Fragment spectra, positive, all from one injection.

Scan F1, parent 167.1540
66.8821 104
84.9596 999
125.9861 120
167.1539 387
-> Best ion formula, uncertain: C10H19N2+. Much of the strong signal is not assigned to this ion. The spectrum may be mixed. Retention 11.4 min. Energy setting: 50.

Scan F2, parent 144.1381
72.0810 999 C4H10N+ (loss of C4H8O)
87.9664 204
98.0605 196
-> Ion C8H18NO+, likely [M+H]+ of C8H17NO; structure open. The spectrum may be mixed. Retention 11.4 min. Energy setting: 50.

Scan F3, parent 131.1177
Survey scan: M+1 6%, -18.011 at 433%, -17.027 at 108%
58.0378 78
70.0649 86 C4H8N+ (loss of C2H7NO)
86.0961 88 C5H12N+ (loss of CH3NO)
131.1180 999 C6H15N2O+ precursor
-> Ion C6H15N2O+, likely [M+H]+ of C6H14N2O; structure open. Retention 11.4 min. Energy setting: 50.
Ranked candidates for C6H14N2O [M+H]+: 2-(dimethylamino)butanamide, CCC(C(N)=O)N(C)C (0.04) | N,N-dimethylpyrrolidin-3-amine oxide, C[N+](C)([O-])C1CCNC1 (in silico) (0.04) | 3-methyl-2-(methylamino)butanamide, CNC(C(N)=O)C(C)C (0.03) | something else (0.89)

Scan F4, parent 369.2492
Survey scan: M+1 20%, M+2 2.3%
58.0652 852 C3H8N+
84.0809 999 C5H10N+
85.0842 295
280.2408 269
-> Best ion formula, uncertain: C18H33N4O4+. This scan alone may not settle the call. Retention 11.4 min. Energy setting: 50.

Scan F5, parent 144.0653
72.0808 999 C4H10N+ (loss of C2O3)
79.9634 210
84.0440 278 C4H6NO+ (loss of C2H4O2)
98.0962 220
144.0652 543 C6H10NO3+ precursor
-> Ion C6H10NO3+, likely [M+H]+ of C6H9NO3; structure open. The spectrum may be mixed. Retention 11.4 min. Energy setting: 50.
Ranked candidates for C6H9NO3 [M+H]+: Trimethadione, CN1C(=O)OC(C)(C)C1=O (0.41) | something else (0.59)

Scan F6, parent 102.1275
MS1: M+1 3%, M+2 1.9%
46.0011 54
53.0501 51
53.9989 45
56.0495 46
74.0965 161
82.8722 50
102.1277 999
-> [M+H]+ of C6H15N; best candidate, uncertain: Triethylamine, CCN(CC)CC. Retention 11.4 min. Energy setting: 50.

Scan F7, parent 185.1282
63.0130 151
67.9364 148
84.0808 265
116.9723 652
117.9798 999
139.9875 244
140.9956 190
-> Composition C9H17N2O2+; not identified further. This scan alone may not settle the call. Much of the strong signal is not assigned to this ion. The spectrum may be mixed. Retention 11.4 min. Energy setting: 50.

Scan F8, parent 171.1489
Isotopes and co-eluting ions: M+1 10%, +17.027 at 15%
46.0651 850 C2H8N+ (loss of C7H11NO)
53.9967 200 C2NO+ (loss of C7H19N)
64.0439 199
72.0444 999 C3H6NO+ (loss of C6H13N)
83.0853 253 C6H11+ (piece *C1CCCCC1)
89.0708 668 C3H9N2O+ (loss of C6H10)
122.9050 231
124.9231 221
171.1497 398 C9H19N2O+ precursor
-> Likely 3-Cyclohexyl-1,1-dimethylurea, CN(C)C(=O)NC1CCCCC1 (C9H18N2O, [M+H]+). Likely class: Organic carbonic acids and derivatives. Retention 11.5 min. Energy setting: 50.
Ranked candidates for C9H18N2O [M+H]+: 3-Cyclohexyl-1,1-dimethylurea, CN(C)C(=O)NC1CCCCC1 (0.89) | something else (0.11)

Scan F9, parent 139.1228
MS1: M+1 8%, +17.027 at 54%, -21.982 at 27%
42.0339 41 C2H4N+ (loss of C6H11N)
44.0493 35 C2H6N+ (loss of C6H9N)
70.0653 80 C4H8N+ (loss of C4H7N)
92.1103 150
97.0762 39 C5H9N2+ (loss of C3H6)
98.0962 101 C6H12N+ (loss of C2H3N)
98.1209 36
105.9485 37
111.0920 102 C6H11N2+ (loss of C2H4)
121.0396 72
124.0982 45
139.1228 999 C8H15N2+ precursor
-> Composition C8H15N2+; not identified further. Retention 11.5 min. Energy setting: 50.

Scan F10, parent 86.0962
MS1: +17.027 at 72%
58.0648 225 C3H8N+ (loss of C2H4)
75.9183 214
86.0964 999 C5H12N+ precursor
-> Ion C5H12N+, likely [M+H]+ of C5H11N; structure open. This scan alone may not settle the call. Retention 11.5 min. Energy setting: 50.
Ranked candidates for C5H11N [M+H]+: Piperidine, C1CCNCC1 (0.12) | 1-propylaziridine, CCCN1CC1 (0.03) | something else (0.85)

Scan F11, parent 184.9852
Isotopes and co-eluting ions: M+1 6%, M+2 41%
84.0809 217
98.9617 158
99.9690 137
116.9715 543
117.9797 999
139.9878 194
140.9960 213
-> Reads as inorganic or metal-containing ion. Retention 11.5 min. Energy setting: 50.

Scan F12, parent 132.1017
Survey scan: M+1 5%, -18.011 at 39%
44.0493 102 C2H6N+ (loss of C4H8O2)
59.0416 42
69.0700 125 C5H9+ (loss of CH5NO2)
86.0964 999 C5H12N+ (loss of CH2O2)
121.8756 44
-> Likely Leucine, CC(C)CC(N)C(=O)O or a close isomer (C6H13NO2, [M+H]+). Likely class: Carboxylic acids and derivatives. Retention 11.5 min. Energy setting: 50.
Ranked candidates for C6H13NO2 [M+H]+: Leucine, CC(C)CC(N)C(=O)O (0.82) | something else (0.18)

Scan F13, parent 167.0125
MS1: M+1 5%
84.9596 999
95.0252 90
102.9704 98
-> Reads as calcium adduct ion (CaC5H7N2O2+). This scan alone may not settle the call. Retention 11.5 min. Energy setting: 50.

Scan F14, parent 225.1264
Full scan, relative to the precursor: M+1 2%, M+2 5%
58.0653 999 C3H8N+ (loss of C5H13NO3S)
146.9063 262
168.0691 640 C5H14NO3S+ (loss of C3H7N)
225.1271 586 C8H21N2O3S+ precursor
-> Ion C8H21N2O3S+, likely [M+H]+ of C8H20N2O3S; structure open. Retention 11.5 min. Energy setting: 50.

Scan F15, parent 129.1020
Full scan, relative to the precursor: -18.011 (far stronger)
58.0651 156 C3H8N+ (loss of C3H5NO)
81.0568 131
112.0993 658
129.1018 999 C6H13N2O+ precursor
-> Ion C6H13N2O+, likely [M+H]+ of C6H12N2O; structure open. Retention 11.5 min. Energy setting: 50.
Ranked candidates for C6H12N2O [M+H]+: 1,1,4-trimethylpyrazolidin-1-ium-3-one, CC1C[N+](C)(C)N=C1[O-] (0.12) | CCC1=NCCCN1O (0.03) | something else (0.85)

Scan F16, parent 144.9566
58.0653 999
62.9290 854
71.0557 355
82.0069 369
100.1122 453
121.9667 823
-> Reads as inorganic or metal-containing ion. The spectrum may be mixed. Retention 11.5 min. Energy setting: 50.

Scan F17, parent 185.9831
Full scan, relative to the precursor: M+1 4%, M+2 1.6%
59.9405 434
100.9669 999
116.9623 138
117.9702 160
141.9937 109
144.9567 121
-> Reads as inorganic or metal-containing ion. Retention 11.5 min. Energy setting: 50.

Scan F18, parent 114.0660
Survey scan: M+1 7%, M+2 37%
43.0179 156 C2H3O+ (loss of C2H5N3)
44.0209 61
44.0494 989 C2H6N+ (loss of C2H2N2O)
55.0542 85
72.0808 279
86.0716 87 C3H8N3+ (loss of CO)
114.0660 999 C4H8N3O+ precursor
-> Likely Creatinine, CN1CC(=O)NC1=N (C4H7N3O, [M+H]+). Likely class: Carboxylic acids and derivatives. Retention 11.5 min. Energy setting: 50.
Ranked candidates for C4H7N3O [M+H]+: Creatinine, CN1CC(=O)NC1=N (0.86) | something else (0.14)

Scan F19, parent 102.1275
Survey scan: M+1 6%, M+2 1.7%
46.0650 75 C2H8N+ (loss of C4H8)
58.0652 71 C3H8N+ (loss of C3H8)
74.0962 119 C4H12N+ (loss of C2H4)
102.1276 999 C6H16N+ precursor
-> Likely Triethylamine, CCN(CC)CC (C6H15N, [M+H]+). Likely class: Organonitrogen compounds. Retention 11.5 min. Energy setting: 50.
Ranked candidates for C6H15N [M+H]+: Triethylamine, CCN(CC)CC (0.71) | something else (0.29)

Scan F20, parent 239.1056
88.0763 189 C4H10NO+ (loss of C4H9NO3S)
89.0597 999 C4H9O2+ (loss of C4H10N2O2S)
131.1176 211 C6H15N2O+ (loss of C2H4O3S)
216.1301 190
239.1071 833 C8H19N2O4S+ precursor
-> Likely 4-(2-Hydroxyethyl)-1-piperazineethanesulfonic acid, O=S(=O)(O)CCN1CCN(CCO)CC1 or a close isomer (C8H18N2O4S, [M+H]+). Likely class: Diazinanes. The spectrum may be mixed. Retention 11.5 min. Energy setting: 50.
Ranked candidates for C8H18N2O4S [M+H]+: 4-(2-Hydroxyethyl)-1-piperazineethanesulfonic acid, O=S(=O)(O)CCN1CCN(CCO)CC1 (0.37) | something else (0.63)

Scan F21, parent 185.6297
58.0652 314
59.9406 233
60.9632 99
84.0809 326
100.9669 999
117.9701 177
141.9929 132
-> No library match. No confident formula. The spectrum may be mixed. Retention 11.5 min. Energy setting: 50.

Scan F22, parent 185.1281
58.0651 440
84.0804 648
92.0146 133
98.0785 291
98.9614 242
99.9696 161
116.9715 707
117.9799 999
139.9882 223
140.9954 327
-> Reads as multiply charged ion. This ion alone may not settle the call. The spectrum may be mixed. Retention 11.5 min. Energy setting: 50.

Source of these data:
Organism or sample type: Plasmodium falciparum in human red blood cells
MS platform: Thermo Orbitrap Exploris 240
This injection: strain: PfD7-GFP; time: 12 h; material: red blood cells; dose: 41 µM; health: infected; chromatography: HILIC; Atlantis Premier BEH Z-HILIC (100 x 2.1mm, 1.7um)
Data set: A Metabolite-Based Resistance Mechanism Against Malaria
